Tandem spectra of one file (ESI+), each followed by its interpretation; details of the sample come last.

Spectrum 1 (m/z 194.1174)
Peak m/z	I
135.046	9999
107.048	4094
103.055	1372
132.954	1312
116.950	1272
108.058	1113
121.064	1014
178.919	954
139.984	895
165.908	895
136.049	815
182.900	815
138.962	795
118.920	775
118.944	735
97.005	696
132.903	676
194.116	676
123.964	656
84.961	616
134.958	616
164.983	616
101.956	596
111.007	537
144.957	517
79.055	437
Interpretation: The ion is C11H16NO2+. RT = 0.9 min

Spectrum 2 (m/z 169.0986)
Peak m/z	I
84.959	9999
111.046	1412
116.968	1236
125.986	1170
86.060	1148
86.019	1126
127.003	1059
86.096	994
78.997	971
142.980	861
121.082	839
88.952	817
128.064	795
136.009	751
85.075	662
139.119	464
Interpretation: Small ions: 86.096 C5H12N+, 86.060 C4H8NO+. RT = 1.0 min

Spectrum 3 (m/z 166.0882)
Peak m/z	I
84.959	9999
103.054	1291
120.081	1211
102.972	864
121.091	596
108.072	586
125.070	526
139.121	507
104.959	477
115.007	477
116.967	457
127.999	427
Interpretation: Unassigned. RT = 1.3 min

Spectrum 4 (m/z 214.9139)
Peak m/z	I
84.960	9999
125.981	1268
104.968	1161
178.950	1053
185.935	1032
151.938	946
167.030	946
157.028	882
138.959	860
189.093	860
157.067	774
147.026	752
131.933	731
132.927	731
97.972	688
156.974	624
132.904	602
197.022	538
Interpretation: Reads as inorganic or metal-containing ion. RT = 1.5 min

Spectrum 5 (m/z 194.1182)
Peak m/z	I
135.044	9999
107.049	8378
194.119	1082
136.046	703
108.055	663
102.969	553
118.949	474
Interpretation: The ion is C11H16NO2+. This scan alone may not settle the call. RT = 2.2 min.
Assigned peaks: 194.119 = C11H16NO2+ (precursor); 135.044 = C8H7O2+ (loss of C3H9N); 107.049 = C7H7O+ (loss of C4H9NO)

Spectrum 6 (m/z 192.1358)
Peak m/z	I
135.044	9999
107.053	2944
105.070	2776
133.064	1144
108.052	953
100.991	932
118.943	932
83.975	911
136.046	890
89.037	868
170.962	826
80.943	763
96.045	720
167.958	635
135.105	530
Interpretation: No annotation. RT = 2.3 min

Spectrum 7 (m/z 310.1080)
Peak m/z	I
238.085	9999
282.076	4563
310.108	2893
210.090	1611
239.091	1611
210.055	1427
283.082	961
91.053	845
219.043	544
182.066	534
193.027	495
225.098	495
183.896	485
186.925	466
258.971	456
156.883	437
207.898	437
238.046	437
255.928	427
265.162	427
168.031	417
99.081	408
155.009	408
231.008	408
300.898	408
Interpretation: Likely formula C18H15NO4 ([M+H]+, ion C18H16NO4+). RT = 2.5 min.
Candidates for C18H15NO4 [M+H]+, with the chance of each: ethyl 4-(1,3-dioxo-4H-isoquinolin-2-yl)benzoate, CCOC(=O)c1ccc(N2C(=O)Cc3ccccc3C2=O)cc1 16%; other 84%
Assigned peaks: 310.108 = C18H16NO4+ (precursor); 282.076 = C16H12NO4+ (loss of C2H4); 238.085 = C15H12NO2+ (loss of C3H4O2); 210.090 = C14H12NO+; 210.055 = C13H8NO2+

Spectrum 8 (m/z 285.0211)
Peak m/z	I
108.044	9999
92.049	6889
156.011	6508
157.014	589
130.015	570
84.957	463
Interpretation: Likely Sulfachloropyridazine, Nc1ccc(S(=O)(=O)Nc2ccc(Cl)nn2)cc1 (C10H9ClN4O2S, [M+H]+). RT = 2.9 min.
Candidates for C10H9ClN4O2S [M+H]+, with the chance of each: Sulfachloropyridazine, Nc1ccc(S(=O)(=O)Nc2ccc(Cl)nn2)cc1 87%; Sulfaclozine, Nc1ccc(S(=O)(=O)Nc2cncc(Cl)n2)cc1 5%; other 8%
Assigned peaks: 156.011 = C6H6NO2S+ from *S(=O)(=O)c1ccc(N)cc1; 108.044 = C6H6NO+; 92.049 = C6H6N+ from *c1ccc(N)cc1

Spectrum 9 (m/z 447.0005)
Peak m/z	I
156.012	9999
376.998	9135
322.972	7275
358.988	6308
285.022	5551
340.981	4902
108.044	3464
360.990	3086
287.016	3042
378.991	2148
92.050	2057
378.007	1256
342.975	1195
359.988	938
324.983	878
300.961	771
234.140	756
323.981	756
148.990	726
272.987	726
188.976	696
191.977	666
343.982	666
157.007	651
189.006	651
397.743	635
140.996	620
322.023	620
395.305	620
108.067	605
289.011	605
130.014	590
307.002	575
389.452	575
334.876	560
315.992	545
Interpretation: Reads as metal adduct ion. RT = 2.9 min

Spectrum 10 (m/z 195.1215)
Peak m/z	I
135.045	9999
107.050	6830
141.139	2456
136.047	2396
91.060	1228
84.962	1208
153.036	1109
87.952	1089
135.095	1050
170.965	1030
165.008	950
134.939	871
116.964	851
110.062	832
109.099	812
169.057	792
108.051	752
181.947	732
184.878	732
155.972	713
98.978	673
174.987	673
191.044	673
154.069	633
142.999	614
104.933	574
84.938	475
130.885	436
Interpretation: Ion formula probably C11H16NO2+. What was isolated is the M+1 isotope of that ion. RT = 3.1 min

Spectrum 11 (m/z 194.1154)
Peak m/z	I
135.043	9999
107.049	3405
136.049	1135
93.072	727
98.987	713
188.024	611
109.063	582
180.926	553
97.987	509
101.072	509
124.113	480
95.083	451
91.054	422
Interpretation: Small ions: 101.072 C4H9N2O+. RT = 3.3 min

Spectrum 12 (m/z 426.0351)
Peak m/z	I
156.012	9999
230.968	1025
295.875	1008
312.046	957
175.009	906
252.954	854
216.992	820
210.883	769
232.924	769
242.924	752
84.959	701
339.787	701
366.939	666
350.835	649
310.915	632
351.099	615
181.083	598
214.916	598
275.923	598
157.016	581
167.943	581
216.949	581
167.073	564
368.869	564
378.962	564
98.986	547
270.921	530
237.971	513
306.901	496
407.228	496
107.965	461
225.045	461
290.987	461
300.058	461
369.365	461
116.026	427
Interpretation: Reads as inorganic or metal-containing ion. RT = 3.3 min

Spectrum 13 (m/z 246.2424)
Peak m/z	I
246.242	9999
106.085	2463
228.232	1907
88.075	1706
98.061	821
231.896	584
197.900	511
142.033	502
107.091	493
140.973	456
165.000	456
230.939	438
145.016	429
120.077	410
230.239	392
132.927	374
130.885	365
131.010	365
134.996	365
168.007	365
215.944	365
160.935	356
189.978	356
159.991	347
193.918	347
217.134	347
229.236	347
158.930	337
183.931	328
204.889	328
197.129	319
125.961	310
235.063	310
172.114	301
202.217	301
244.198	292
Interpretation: Ion formula probably C14H32NO2+. RT = 3.6 min

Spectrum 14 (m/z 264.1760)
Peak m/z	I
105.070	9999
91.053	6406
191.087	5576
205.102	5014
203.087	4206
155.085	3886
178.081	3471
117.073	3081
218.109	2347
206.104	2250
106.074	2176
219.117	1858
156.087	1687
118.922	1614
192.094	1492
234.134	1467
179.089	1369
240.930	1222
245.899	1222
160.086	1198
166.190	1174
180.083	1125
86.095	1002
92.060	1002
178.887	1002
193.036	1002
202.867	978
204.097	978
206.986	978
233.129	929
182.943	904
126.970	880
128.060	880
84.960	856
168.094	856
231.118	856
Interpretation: Ion formula probably C19H22N+. Class: Dibenzocycloheptenes. RT = 3.7 min.
Assigned peaks: 219.117 = C17H15+ (loss of C2H7N); 218.109 = C17H14+•; 205.102 = C16H13+ (loss of C3H9N); 192.094 = C15H12+•; 191.087 = C15H11+ (loss of C4H11N); 155.085 = C12H11+; 105.070 = C8H9+; 91.053 = C7H7+

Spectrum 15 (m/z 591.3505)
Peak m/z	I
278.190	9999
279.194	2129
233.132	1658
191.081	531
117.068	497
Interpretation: Formula candidates: C29H55N2O6S2+ (66% of fragment height). RT = 3.8 min

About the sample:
MS platform: maXis
Preparation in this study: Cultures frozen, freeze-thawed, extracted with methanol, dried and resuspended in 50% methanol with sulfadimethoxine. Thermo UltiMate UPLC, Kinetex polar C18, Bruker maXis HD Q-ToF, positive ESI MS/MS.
This injection: method: polar C18 reverse phase, positive ESI, maXis Q-ToF; run type: pooled QC
Dataset: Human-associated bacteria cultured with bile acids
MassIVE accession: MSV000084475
